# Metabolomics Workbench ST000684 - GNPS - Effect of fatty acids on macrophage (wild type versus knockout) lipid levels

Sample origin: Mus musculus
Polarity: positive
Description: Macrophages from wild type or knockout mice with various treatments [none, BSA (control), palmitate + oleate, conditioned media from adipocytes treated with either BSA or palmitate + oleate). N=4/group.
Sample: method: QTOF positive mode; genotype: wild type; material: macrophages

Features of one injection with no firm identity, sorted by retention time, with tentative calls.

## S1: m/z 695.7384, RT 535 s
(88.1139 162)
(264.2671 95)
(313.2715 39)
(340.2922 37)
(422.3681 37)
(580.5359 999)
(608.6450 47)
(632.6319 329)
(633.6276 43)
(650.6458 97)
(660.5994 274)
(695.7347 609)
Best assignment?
Likely inorganic or metal-containing ion. Confidence 0.80.

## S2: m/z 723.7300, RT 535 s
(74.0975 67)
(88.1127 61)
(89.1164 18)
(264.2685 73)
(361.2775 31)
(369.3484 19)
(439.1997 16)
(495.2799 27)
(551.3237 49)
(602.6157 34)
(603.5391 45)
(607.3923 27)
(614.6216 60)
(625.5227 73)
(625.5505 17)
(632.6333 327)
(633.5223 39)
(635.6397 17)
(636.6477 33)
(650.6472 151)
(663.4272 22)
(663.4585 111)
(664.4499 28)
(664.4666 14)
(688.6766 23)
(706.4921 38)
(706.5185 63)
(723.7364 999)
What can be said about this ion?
Low-mass fragments fit 88.1127 C5H14N+, 74.0975 C4H12N+.

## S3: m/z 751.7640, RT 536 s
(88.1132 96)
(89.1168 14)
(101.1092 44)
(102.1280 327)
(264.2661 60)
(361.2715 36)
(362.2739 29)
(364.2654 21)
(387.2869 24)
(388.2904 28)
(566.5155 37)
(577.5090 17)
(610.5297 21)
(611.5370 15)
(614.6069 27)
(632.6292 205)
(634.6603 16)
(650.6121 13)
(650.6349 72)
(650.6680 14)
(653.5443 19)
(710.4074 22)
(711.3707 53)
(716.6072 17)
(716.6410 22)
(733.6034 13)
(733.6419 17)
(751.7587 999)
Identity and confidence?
Low-mass fragments fit 102.1280 C6H16N+, 88.1132 C5H14N+. Candidate ion formulas, none certain: C48H99N2O3+ 0.17.

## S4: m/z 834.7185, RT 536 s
(251.1971 22)
(521.4492 35)
(535.4368 67) C33H59O5+
(547.4731 34) C35H63O4+
(549.4866 264) C35H65O4+
(561.4484 504) C35H61O5+
(563.4614 425)
(589.4800 141) C37H65O5+
(747.4870 19)
(817.6875 604) C51H93O7+ loss of NH3
(834.7068 999)
Best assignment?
Ion formula probably C51H96NO7+.

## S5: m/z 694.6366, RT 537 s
(423.3847 32)
(579.5334 999) C37H71O4+ loss of C6H13NO
(659.5952 132) C43H79O4+ loss of H2O + NH3
Annotation?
Likely formula C43H80O5 ([M+NH4]+, ion C43H84NO5+). Likely class: Glycerolipids. This scan alone may not settle the call. Confidence 0.82.

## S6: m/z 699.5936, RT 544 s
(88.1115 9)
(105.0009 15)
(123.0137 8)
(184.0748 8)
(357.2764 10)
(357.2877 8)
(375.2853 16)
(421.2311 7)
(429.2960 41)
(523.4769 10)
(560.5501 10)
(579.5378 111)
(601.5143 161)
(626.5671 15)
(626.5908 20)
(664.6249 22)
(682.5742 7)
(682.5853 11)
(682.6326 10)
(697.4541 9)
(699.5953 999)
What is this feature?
Likely inorganic or metal-containing ion. Confidence 0.80.

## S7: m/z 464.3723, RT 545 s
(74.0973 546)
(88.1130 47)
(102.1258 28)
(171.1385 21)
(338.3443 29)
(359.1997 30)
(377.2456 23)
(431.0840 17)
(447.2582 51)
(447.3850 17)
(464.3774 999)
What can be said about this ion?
Low-mass fragments fit 88.1130 C5H14N+, 74.0973 C4H12N+. Candidate ion formulas, none certain: C28H50NO4+ 0.43.

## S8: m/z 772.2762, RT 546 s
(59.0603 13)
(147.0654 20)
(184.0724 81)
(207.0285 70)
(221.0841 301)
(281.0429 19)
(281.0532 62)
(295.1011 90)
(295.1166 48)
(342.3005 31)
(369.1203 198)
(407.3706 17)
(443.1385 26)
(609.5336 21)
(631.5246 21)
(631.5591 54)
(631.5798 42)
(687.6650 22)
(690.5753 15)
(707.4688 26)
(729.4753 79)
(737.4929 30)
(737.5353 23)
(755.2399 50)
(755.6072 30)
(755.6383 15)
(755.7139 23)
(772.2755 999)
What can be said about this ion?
Likely siloxane background ion. Confidence 0.95.

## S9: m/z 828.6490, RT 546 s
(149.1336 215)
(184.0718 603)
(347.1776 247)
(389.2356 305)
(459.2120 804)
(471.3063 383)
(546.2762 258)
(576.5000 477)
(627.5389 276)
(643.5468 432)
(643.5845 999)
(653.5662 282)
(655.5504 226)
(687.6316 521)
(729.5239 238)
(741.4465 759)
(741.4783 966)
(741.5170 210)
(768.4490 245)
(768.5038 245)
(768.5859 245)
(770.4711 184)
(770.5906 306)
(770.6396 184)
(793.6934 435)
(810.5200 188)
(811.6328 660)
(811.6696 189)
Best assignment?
Ion formula probably C47H91NO8P+.

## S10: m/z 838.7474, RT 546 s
(184.0717 44)
(235.2068 42) C16H27O+
(313.2740 37)
(523.4682 205) C33H63O4+
(547.4705 722)
(549.4900 114) C35H65O4+
(551.5022 999) C35H67O4+
(565.4809 46) C35H65O5+
(575.4958 61)
(577.5173 39)
(653.5464 637)
(761.5067 89)
(773.5435 110)
(791.5502 49)
(803.7087 165) C51H95O6+ loss of H2O + NH3
(821.7234 54) C51H97O7+ loss of NH3
(838.7423 975) precursor
What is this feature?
Ion formula probably C51H100NO7+.

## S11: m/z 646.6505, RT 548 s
(252.2675 36) C17H34N+
(262.2509 11) C18H32N+
(264.2674 229) C18H34N+
(266.2868 10)
(278.2828 45) C19H36N+
(282.2811 32)
(298.3044 7)
(363.3141 16)
(364.3096 13)
(382.4016 7)
(406.3981 8)
(526.9083 7)
(610.6026 16)
(611.6089 10) C43H79O+ loss of H2O + NH3
(628.6230 125)
(628.6760 11)
(629.5430 9)
(629.6110 10)
(644.5707 14)
(646.6478 999) precursor
Identity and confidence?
Ion formula probably C43H84NO2+. Confidence 0.73.

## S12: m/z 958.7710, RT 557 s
(88.1123 73) C5H14N+
(301.1412 241)
(631.4913 144)
(631.5667 57)
(659.5278 137) C41H71O6+
(680.6203 999)
(941.7801 48)
What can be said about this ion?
Ion formula probably C56H105NNaO9+. This ion alone may not settle the call. Confidence 0.71.

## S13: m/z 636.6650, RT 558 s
(268.2995 288) C18H38N+
(286.3098 59) C18H40NO+
(368.3885 127) C24H50NO+
(618.6544 423) C42H84NO+ loss of H2O
(636.6645 999) precursor
What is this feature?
[M+H]+ of C42H85NO2; a weak lead is N-[(2S,3R)-3-hydroxyoctadecan-2-yl]tetracosanamide, CCCCCCCCCCCCCCCCCCCCCCCC(=O)NC(C)C(O)CCCCCCCCCCCCCCC or something close to it. Confidence 0.53.
Chance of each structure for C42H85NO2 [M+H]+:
  N-[(2S,3R)-3-hydroxyoctadecan-2-yl]tetracosanamide, CCCCCCCCCCCCCCCCCCCCCCCC(=O)NC(C)C(O)CCCCCCCCCCCCCCC 0.53
  N-(1-hydroxyoctadecan-2-yl)tetracosanamide, CCCCCCCCCCCCCCCCCCCCCCCC(=O)NC(CO)CCCCCCCCCCCCCCCC 0.05
  other 0.42

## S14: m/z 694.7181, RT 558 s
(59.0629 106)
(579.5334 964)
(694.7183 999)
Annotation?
Likely inorganic or metal-containing ion. Confidence 0.80.

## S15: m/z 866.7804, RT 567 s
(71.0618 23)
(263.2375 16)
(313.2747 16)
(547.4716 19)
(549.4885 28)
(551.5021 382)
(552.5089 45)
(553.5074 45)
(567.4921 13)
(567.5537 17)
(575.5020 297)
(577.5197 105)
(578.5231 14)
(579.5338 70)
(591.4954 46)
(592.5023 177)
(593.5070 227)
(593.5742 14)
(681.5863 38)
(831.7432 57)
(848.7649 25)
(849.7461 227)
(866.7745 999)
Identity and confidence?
The ion is C53H104NO7+. This scan alone may not settle the call.

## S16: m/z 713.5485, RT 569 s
(147.1138 6)
(197.0802 142) C10H13O4+
(217.2008 6)
(237.1157 9)
(245.2233 10)
(257.2202 6)
(283.2469 8)
(369.3466 9)
(411.3443 9) C25H47O4+
(412.3502 14)
(439.3779 37) C27H51O4+
(440.3829 63)
(468.4123 19)
(495.4359 9)
(495.4535 9) C35H59O+
(496.4450 43)
(517.4794 10) C38H61+ loss of C10H12O4
(524.4756 14)
(535.3916 7)
(552.5076 36)
(563.4123 6) C37H55O4+ loss of C11H18
(580.5481 11)
(631.4811 9)
(640.5942 17)
(681.5328 10)
(695.5400 13) C48H71O3+ loss of H2O
(695.6742 7)
(713.5497 999) precursor
What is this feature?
Ion formula probably C48H73O4+. Confidence 0.59.

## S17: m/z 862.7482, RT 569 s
(549.4843 240) C35H65O4+
(551.5036 17)
(563.4662 222) C35H63O5+
(575.5026 25) C37H67O4+
(577.5179 270) C37H69O4+
(589.4833 541) C37H65O5+
(591.4941 202) C37H67O5+
(617.5187 45)
(845.7247 356) C53H97O7+ loss of NH3
(862.7502 999) precursor
What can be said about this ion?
Likely formula C53H96O7 ([M+NH4]+, ion C53H100NO7+). Likely class: Glycerolipids. Confidence 0.98.

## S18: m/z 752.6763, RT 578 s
(88.1134 18)
(121.1058 13)
(285.2490 13)
(361.2737 82) C23H37O3+
(389.3065 38) C25H41O3+
(392.2968 42)
(453.3994 46)
(467.4122 31) C29H55O4+
(479.4088 80) C30H55O4+
(481.4235 206) C30H57O4+
(493.4249 93) C31H57O4+
(495.4415 81) C31H59O4+
(507.4401 152) C32H59O4+
(509.4552 108) C32H61O4+
(521.4605 118)
(535.4669 81)
(537.4932 15)
(549.4897 32) C35H65O4+
(611.5435 49)
(685.6693 14) C43H89O5+ loss of C3HNO
(717.6543 17)
(717.6914 25)
(717.7298 14)
(734.7305 15)
(734.7687 14)
(735.5026 40)
(735.6964 24)
(752.6762 999) precursor
Identity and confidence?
Ion formula probably C46H90NO6+. This scan alone may not settle the call. Confidence 0.80.

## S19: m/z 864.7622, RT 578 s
(313.2747 15)
(467.3694 22)
(547.4702 38) C35H63O4+
(549.4890 80) C35H65O4+
(551.5043 211) C35H67O4+
(565.4839 44) C35H65O5+
(573.4867 112)
(575.5037 30) C37H67O4+
(577.5204 171) C37H69O4+
(591.4980 478) C37H67O5+
(593.5154 21) C37H69O5+
(829.7296 56) C53H97O6+ loss of H2O + NH3
(847.7356 126) C53H99O7+ loss of NH3
(864.7651 999) precursor
Which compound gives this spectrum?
Ion formula probably C53H102NO7+.
